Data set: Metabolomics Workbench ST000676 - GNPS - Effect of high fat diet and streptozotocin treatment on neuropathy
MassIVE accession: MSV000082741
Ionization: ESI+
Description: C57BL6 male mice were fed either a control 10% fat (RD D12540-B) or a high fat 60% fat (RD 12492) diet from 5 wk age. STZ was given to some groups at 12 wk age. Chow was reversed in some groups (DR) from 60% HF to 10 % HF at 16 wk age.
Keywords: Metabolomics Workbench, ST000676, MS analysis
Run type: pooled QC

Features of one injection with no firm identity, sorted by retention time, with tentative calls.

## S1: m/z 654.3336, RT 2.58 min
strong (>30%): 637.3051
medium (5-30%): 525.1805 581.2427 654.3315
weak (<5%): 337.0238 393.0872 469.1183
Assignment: Tentatively CC(C)(C)c1ccc(OP2(=O)OCC3(CO2)COP(=O)(Oc2ccc(C(C)(C)C)cc2C(C)(C)C)OC3)c(C(C)(C)C)c1 (C33H50O8P2, [M+NH4]+). Estimated probability 0.63.
Peaks:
  393.0872 C15H23O8P2+
  525.1805 C25H35O8P2+ (loss of C8H19N)
  581.2427 C29H43O8P2+ (loss of C4H11N)
  637.3051 C33H51O8P2+ (loss of NH3)
  654.3315 precursor
Structure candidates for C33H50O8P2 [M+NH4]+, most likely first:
  CC(C)(C)c1ccc(OP2(=O)OCC3(CO2)COP(=O)(Oc2ccc(C(C)(C)C)cc2C(C)(C)C)OC3)c(C(C)(C)C)c1, p=0.63
  not listed, p=0.37

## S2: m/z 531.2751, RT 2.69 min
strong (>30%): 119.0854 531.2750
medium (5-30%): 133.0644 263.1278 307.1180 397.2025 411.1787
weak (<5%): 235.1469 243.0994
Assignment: Tentative composition C33H39O6+. Another ion of the same compound would help confirm this. Estimated probability 0.88.
Peaks:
  119.0854 C9H11+
  133.0644 C9H9O+
  235.1469 C18H19+
  263.1278 C15H19O4+
  307.1180 C16H19O6+
  397.2025 C24H29O5+ (loss of C9H10O)
  411.1787 C24H27O6+ (loss of C9H12)
  531.2750 precursor

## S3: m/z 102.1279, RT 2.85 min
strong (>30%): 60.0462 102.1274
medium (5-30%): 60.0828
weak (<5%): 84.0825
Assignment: Tentative composition C6H16N+.

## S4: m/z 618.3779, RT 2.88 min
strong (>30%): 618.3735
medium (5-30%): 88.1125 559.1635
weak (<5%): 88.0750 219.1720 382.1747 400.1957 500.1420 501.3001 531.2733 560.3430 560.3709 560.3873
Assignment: Formula candidates: C31H57NO9P+ 0.13. Fragments with one fitting formula: 88.1125 C5H14N+.

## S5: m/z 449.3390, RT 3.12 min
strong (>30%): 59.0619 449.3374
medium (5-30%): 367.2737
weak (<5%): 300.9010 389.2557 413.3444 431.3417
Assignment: Tentative composition C26H45N2O4+. Another ion of the same compound would help confirm this.

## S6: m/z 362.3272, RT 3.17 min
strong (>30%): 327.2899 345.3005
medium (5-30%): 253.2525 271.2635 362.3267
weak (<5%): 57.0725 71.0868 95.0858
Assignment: Probably MG 17:0, C20H40O4, as [M+NH4]+. Estimated probability 0.83.
Peaks:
  253.2525 C17H33O+ (loss of C3H11NO3)
  271.2635 C17H35O2+ (loss of C3H9NO2)
  327.2899 C20H39O3+ (loss of H2O + NH3)
  345.3005 C20H41O4+ (loss of NH3)
  362.3267 precursor

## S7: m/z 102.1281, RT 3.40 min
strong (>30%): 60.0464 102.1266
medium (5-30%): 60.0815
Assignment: Ion C6H16N+, likely [M+H]+ of C6H15N; structure open.

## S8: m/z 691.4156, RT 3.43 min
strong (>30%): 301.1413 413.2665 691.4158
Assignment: Composition C40H60NaO8+; not identified further. This scan alone may not settle the call. Estimated probability 0.91.

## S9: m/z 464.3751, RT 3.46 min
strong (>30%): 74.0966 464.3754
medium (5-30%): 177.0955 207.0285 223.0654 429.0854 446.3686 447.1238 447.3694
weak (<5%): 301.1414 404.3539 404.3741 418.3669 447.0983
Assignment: Tentative composition C28H50NO4+. This scan alone may not settle the call.

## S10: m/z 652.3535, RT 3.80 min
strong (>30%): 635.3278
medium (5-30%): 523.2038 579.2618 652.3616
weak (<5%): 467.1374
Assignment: Tentative composition C34H56NO7P2+. Estimated probability 0.57.
Peaks:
  579.2618 C30H45O7P2+ (loss of C4H11N)
  635.3278 C34H53O7P2+ (loss of NH3)

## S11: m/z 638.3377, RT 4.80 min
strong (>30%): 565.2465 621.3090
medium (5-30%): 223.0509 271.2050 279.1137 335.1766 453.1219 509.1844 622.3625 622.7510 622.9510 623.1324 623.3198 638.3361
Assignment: Tentative composition C33H54NO7P2+. Estimated probability 0.59.
Peaks:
  223.0509 C11H12O3P+
  271.2050 C19H27O+
  279.1137 C15H20O3P+
  453.1219 C21H27O7P2+ (loss of C12H27N)
  509.1844 C25H35O7P2+ (loss of C8H19N)
  565.2465 C29H43O7P2+ (loss of C4H11N)
  621.3090 C33H51O7P2+ (loss of NH3)
  638.3361 precursor
Structure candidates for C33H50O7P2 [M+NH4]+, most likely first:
  CC(C)(C)c1ccc(OP2OCC3(CO2)COP(=O)(Oc2ccc(C(C)(C)C)cc2C(C)(C)C)OC3)c(C(C)(C)C)c1, p=0.39
  not listed, p=0.61

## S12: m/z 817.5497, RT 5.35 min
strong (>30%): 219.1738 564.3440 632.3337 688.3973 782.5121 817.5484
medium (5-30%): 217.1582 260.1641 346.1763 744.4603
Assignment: Ion C48H73N4O7+, likely [M+NH4]+ of C48H69N3O7; structure open. Likely class: Benzene and substituted derivatives. Estimated probability 0.74.
Peaks:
  217.1582 C15H21O+
  219.1738 C15H23O+
  260.1641 C16H22NO2+
  346.1763 C18H24N3O4+
  564.3440 C33H46N3O5+
  632.3337 C36H46N3O7+ (loss of C12H27N)
  688.3973 C40H54N3O7+ (loss of C8H19N)
  744.4603 C44H62N3O7+ (loss of C4H11N)
  782.5121 C48H68N3O6+ (loss of H2O + NH3)
  817.5484 precursor
Structure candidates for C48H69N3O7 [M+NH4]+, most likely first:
  CC(C)(C)c1cc(Cn2c(=O)n(Cc3cc(C(C)(C)C)c(O)c(C(C)(C)C)c3)c(=O)n(C(O)c3cc(C(C)(C)C)c(O)c(C(C)(C)C)c3)c2=O)cc(C(C)(C)C)c1O (in silico), p=0.12
  CC(C)(C)c1cc(Cn2c(=O)n(Cc3cc(C(C)(C)C)c(O)c(C(C)(C)C)c3)c(=O)n(Cc3cc(C(C)(C)C)c(O)c(C(C)(C)CO)c3)c2=O)cc(C(C)(C)C)c1O (in silico), p=0.04
  not listed, p=0.84

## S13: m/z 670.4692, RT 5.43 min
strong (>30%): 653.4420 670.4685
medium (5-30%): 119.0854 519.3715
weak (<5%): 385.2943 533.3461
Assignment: Ion C40H64NO7+, likely [M+NH4]+ of C40H60O7; structure open. Estimated probability 0.78.
Peaks:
  119.0854 C9H11+
  385.2943 C22H41O5+
  533.3461 C31H49O7+ (loss of C9H15N)
  653.4420 C40H61O7+ (loss of NH3)
  670.4685 precursor
Structure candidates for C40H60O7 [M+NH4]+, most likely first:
  CCCCCCCCCCCCCCCCCC(=O)OCC(O)C1OC(c2ccc(C)cc2)OC2COC(c3ccc(C)cc3)OC21, p=0.30
  CCCCCCCCCCCCCCCCCC(=O)OCC(O)C1OC(c2ccc(C)c(C)c2)OC2COC(c3ccccc3)OC21 (in silico), p=0.03
  CCCCCCCCCCCCCCCC(=O)OCC(O)C1OC(c2ccc(CC)cc2)OC2COC(c3ccc(CC)cc3)OC21 (in silico), p=0.03
  not listed, p=0.64

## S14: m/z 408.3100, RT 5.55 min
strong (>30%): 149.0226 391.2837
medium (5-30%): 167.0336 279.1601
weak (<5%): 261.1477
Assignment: Ion C24H42NO4+, likely [M+NH4]+ of C24H38O4; structure open. Likely class: Benzene and substituted derivatives. Estimated probability 0.87.
Peaks:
  149.0226 C8H5O3+
  167.0336 C8H7O4+
  279.1601 C16H23O4+ (loss of C8H19N)
  391.2837 C24H39O4+ (loss of NH3)
Structure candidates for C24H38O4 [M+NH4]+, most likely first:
  Bis(2-ethylhexyl) terephthalate, CCCCC(CC)COC(=O)c1ccc(C(=O)OCC(CC)CCCC)cc1, p=0.30
  bis(2-ethylhexyl) benzene-1,3-dicarboxylate, CCCCC(CC)COC(=O)c1cccc(C(=O)OCC(CC)CCCC)c1, p=0.09
  dioctyl benzene-1,4-dicarboxylate, CCCCCCCCOC(=O)c1ccc(C(=O)OCCCCCCCC)cc1, p=0.06
  bis(6-methylheptyl) benzene-1,3-dicarboxylate, CC(C)CCCCCOC(=O)c1cccc(C(=O)OCCCCCC(C)C)c1, p=0.04
  dioctyl benzene-1,3-dicarboxylate, CCCCCCCCOC(=O)c1cccc(C(=O)OCCCCCCCC)c1, p=0.04
  not listed, p=0.47

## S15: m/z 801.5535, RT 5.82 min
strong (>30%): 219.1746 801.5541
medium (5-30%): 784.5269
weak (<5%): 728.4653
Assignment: Tentatively Irganox 3114, CC(C)(C)c1cc(Cn2c(=O)n(Cc3cc(C(C)(C)C)c(O)c(C(C)(C)C)c3)c(=O)n(Cc3cc(C(C)(C)C)c(O)c(C(C)(C)C)c3)c2=O)cc(C(C)(C)C)c1O (C48H69N3O6, [M+NH4]+). Likely class: Benzene and substituted derivatives. Estimated probability 0.65.
Peaks:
  219.1746 C15H23O+
  784.5269 C48H70N3O6+ (loss of NH3)
  801.5541 precursor
Structure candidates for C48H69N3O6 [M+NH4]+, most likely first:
  Irganox 3114, CC(C)(C)c1cc(Cn2c(=O)n(Cc3cc(C(C)(C)C)c(O)c(C(C)(C)C)c3)c(=O)n(Cc3cc(C(C)(C)C)c(O)c(C(C)(C)C)c3)c2=O)cc(C(C)(C)C)c1O, p=0.65
  not listed, p=0.35

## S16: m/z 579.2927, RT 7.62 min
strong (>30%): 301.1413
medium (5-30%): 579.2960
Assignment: Tentative composition C32H44NaO8+. This scan alone may not settle the call. Estimated probability 0.83.

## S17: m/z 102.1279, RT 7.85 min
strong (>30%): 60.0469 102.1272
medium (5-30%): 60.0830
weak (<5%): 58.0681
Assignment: Tentative composition C6H16N+. Some main peaks are unassigned, so the spectrum may be mixed.

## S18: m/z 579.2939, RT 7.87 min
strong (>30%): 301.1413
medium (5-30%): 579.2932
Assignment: Composition C32H44NaO8+; not identified further. This scan alone may not settle the call. Estimated probability 0.97.

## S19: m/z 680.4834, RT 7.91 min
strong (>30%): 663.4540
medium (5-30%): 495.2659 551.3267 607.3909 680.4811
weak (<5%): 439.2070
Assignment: Likely Tris(2,4-di-tert-butylphenyl)phosphate, CC(C)(C)c1ccc(OP(=O)(Oc2ccc(C(C)(C)C)cc2C(C)(C)C)Oc2ccc(C(C)(C)C)cc2C(C)(C)C)c(C(C)(C)C)c1 or a close isomer (C42H63O4P, [M+NH4]+). Likely class: Organic phosphoric acids and derivatives. Estimated probability 0.75.
Peaks:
  495.2659 C30H40O4P+ (loss of C12H27N)
  551.3267 C34H48O4P+ (loss of C8H19N)
  607.3909 C38H56O4P+ (loss of C4H11N)
  663.4540 C42H64O4P+ (loss of NH3)
  680.4811 precursor
Structure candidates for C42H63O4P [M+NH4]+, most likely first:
  Tris(2,4-di-tert-butylphenyl)phosphate, CC(C)(C)c1ccc(OP(=O)(Oc2ccc(C(C)(C)C)cc2C(C)(C)C)Oc2ccc(C(C)(C)C)cc2C(C)(C)C)c(C(C)(C)C)c1, p=0.39
  not listed, p=0.61

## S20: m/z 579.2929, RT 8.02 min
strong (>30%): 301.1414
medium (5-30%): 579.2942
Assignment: Composition C32H44NaO8+; not identified further. This scan alone may not settle the call. Estimated probability 0.93.

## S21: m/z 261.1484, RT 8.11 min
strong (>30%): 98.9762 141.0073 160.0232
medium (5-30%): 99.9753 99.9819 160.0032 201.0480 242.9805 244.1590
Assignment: Tentative composition C16H21O3+. May be an in-source fragment.

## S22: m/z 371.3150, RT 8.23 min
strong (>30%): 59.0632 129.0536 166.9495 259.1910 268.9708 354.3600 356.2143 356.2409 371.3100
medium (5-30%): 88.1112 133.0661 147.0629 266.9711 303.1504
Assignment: Tentative composition C22H43O4+. This spectrum alone may not be enough to confirm it.

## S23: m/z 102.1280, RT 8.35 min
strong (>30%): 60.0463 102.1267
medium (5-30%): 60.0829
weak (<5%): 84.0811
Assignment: Tentative composition C6H16N+. Some main peaks are unassigned, so the spectrum may be mixed.

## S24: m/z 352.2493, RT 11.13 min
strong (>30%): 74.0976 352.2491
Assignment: Composition C20H34NO4+; not identified further. This scan alone may not settle the call.

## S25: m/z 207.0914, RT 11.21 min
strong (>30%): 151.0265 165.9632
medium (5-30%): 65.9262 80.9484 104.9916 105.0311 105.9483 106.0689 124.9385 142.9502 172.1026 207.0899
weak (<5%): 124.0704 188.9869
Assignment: Reads as inorganic or metal-containing ion. Estimated probability 0.80.

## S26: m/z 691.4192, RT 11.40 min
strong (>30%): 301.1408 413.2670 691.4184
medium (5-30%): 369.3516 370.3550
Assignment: Tentative composition C40H60NaO8+. Estimated probability 0.68.
Peaks:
  369.3516 C27H45+
  691.4184 precursor

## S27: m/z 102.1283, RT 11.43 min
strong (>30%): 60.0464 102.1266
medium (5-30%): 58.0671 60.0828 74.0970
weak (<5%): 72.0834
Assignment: Ion C6H16N+, likely [M+H]+ of C6H15N; structure open. Some main peaks are unassigned, so the spectrum may be mixed.
